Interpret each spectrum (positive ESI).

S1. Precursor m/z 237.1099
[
237.110;1000 (precursor)
219.138;155
192.139;377
177.128;158
159.117;136
149.096;126 (C10H13O+ loss of CH5NaO3)
149.023;146
121.101;125 (C9H13+)
109.101;158 (C8H13+)
107.086;152 (C8H11+)
]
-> C11H18NaO4+; most likely C11H18O4 as [M+Na]+. No structure assigned. This ion alone may not settle the call. Retention time: 513 s.

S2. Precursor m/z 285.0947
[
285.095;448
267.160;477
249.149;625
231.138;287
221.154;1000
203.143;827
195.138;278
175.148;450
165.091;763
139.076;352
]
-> Ion formula C11H18NaO7+; adduct and structure open. This ion alone may not settle the call. Some main peaks are unassigned, so the spectrum may be mixed. Retention time: 357 s.

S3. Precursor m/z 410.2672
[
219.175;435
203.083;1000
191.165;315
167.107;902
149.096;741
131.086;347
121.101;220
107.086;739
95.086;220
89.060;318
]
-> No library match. Candidate ion formulas, none certain: C19H41NO6P+ 0.53. The first would be C19H40NO6P as [M+H]+. If C19H41NO6P+: fragment formulas: 219.175 C15H23O+, 203.083 C9H16O3P+, 191.165 C10H23O3+, 167.107 C10H15O2+, 149.096 C10H13O+, 131.086 C10H11+, 121.101 C9H13+, 107.086 C8H11+, 95.086 C7H11+, 89.060 C4H9O2+. Retention time: 651 s.

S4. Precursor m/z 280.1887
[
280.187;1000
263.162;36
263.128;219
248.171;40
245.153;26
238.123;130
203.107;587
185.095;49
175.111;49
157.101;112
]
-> Ion formula C14H27NNaO3+; adduct and structure open. This ion alone may not settle the call. Retention time: 557 s.

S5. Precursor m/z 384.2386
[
235.118;194 (C10H19O6+)
217.107;1000 (C10H17O5+)
173.081;317 (C8H13O4+)
169.086;159 (C9H13O3+)
163.076;455 (C10H11O2+)
156.102;192 (C8H14NO2+)
155.071;201 (C8H11O3+)
133.101;900 (C10H13+)
130.123;143
95.049;248 (C6H7O+)
]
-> C20H34NO6+; most likely C20H30O6 as [M+NH4]+. No structure assigned. Retention time: 590 s.

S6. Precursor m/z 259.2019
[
259.202;1000 (precursor)
200.128;44 (C10H18NO3+ loss of C3H9N)
172.134;53 (C9H18NO2+ loss of C4H9NO)
130.087;54 (C6H12NO2+)
129.052;38
112.076;914 (C6H10NO+)
]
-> Ion formula probably C13H27N2O3+. Retention time: 89 s.

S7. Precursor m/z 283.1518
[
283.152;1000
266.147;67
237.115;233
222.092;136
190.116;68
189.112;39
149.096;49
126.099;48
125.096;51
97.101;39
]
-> Ion formula probably C13H24NaO5+. This ion alone may not settle the call. Retention time: 570 s.

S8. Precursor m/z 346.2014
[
329.214;646
161.081;344 (C7H13O4+)
154.131;327
143.070;352 (C7H11O3+)
129.055;531 (C6H9O3+)
119.086;491 (C9H11+)
115.075;572 (C6H11O2+)
112.048;479
111.044;1000 (C6H7O2+)
101.060;338 (C5H9O2+)
]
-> Ion formula probably C20H28NO4+. Retention time: 629 s.

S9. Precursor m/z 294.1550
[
259.154;1000
227.128;263
203.128;668 (C10H19O4+ loss of C2H5NO3)
189.112;233 (C9H17O4+)
135.081;166 (C9H11O+)
125.096;645 (C8H13O+)
117.055;527 (C5H9O3+)
111.044;177 (C6H7O2+)
107.086;157 (C8H11+)
97.101;345 (C7H13+)
]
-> C12H24NO7+; most likely C12H20O7 as [M+NH4]+. No structure assigned. Retention time: 392 s.

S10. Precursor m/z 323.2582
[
306.273;151
288.262;81
230.219;154
205.099;174
131.107;119 (C7H15O2+)
90.063;294
89.060;1000
86.105;122
85.101;285 (C6H13+)
83.086;94 (C6H11+)
]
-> Ion formula probably C20H35O3+. Retention time: 641 s.

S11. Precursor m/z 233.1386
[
215.128;444 (C11H19O4+ loss of H2O)
197.117;43 (C11H17O3+ loss of 2 H2O)
147.065;732 (C6H11O4+ loss of C5H10O)
129.055;935 (C6H9O3+)
111.044;867 (C6H7O2+)
105.091;49 (C5H13O2+)
101.060;1000 (C5H9O2+)
87.081;55 (C5H11O+)
83.049;175 (C5H7O+)
]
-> Tentatively neopentyl glycol adipate, CC(C)(CO)COC(=O)CCCCC(=O)O (C11H20O5, [M+H]+). Retention time: 324 s.
Possible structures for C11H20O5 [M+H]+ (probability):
neopentyl glycol adipate, CC(C)(CO)COC(=O)CCCCC(=O)O, p=0.51
6-(3-hydroxypentoxy)-6-oxohexanoic acid, CCC(O)CCOC(=O)CCCCC(=O)O, p=0.04
none of these, p=0.45

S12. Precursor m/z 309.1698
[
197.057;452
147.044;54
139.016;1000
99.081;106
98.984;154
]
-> Ion formula probably C17H25O5+. This spectrum alone may not be enough to confirm it. Some main peaks are unassigned, so the spectrum may be mixed. Retention time: 594 s.

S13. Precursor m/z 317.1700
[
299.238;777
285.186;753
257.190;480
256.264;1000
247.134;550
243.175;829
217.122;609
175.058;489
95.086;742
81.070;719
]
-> Ion formula probably C14H25N2O6+. This spectrum alone may not be enough to confirm it. Retention time: 652 s.

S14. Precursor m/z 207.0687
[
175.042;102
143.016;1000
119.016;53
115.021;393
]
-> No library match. Candidate ion formulas, none certain: C8H15O4S+ 0.89. If C8H15O4S+: fragment formulas: 175.042 C7H11O3S+, 143.016 C6H7O2S+, 119.016 C4H7O2S+, 115.021 C5H7OS+. Losses from the precursor: CH4O to 175.042. Retention time: 374 s.

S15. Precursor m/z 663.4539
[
663.453;74 (precursor)
607.392;308 (C38H56O4P+ loss of C4H8)
551.329;518 (C34H48O4P+)
495.266;1000 (C30H40O4P+)
439.204;616 (C26H32O4P+)
383.141;414 (C22H24O4P+)
327.079;301 (C18H16O4P+)
]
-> Likely Tris(2,4-di-tert-butylphenyl)phosphate, CC(C)(C)c1ccc(OP(=O)(Oc2ccc(C(C)(C)C)cc2C(C)(C)C)Oc2ccc(C(C)(C)C)cc2C(C)(C)C)c(C(C)(C)C)c1 (C42H63O4P, [M+H]+). Class: Organic phosphoric acids and derivatives. Retention time: 707 s.
Possible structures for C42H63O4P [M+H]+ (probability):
Tris(2,4-di-tert-butylphenyl)phosphate, CC(C)(C)c1ccc(OP(=O)(Oc2ccc(C(C)(C)C)cc2C(C)(C)C)Oc2ccc(C(C)(C)C)cc2C(C)(C)C)c(C(C)(C)C)c1, p=0.77
tris(3,5-ditert-butylphenyl) phosphate, CC(C)(C)c1cc(OP(=O)(Oc2cc(C(C)(C)C)cc(C(C)(C)C)c2)Oc2cc(C(C)(C)C)cc(C(C)(C)C)c2)cc(C(C)(C)C)c1, p=0.04
none of these, p=0.19

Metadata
Source given for the study: environmental samples
Mass spectrometer: Q Exactive
This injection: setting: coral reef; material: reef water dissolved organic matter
Dataset: Moorea2021 Diel PearlJam Recharge
Tags: Coral reefs, DOM
MassIVE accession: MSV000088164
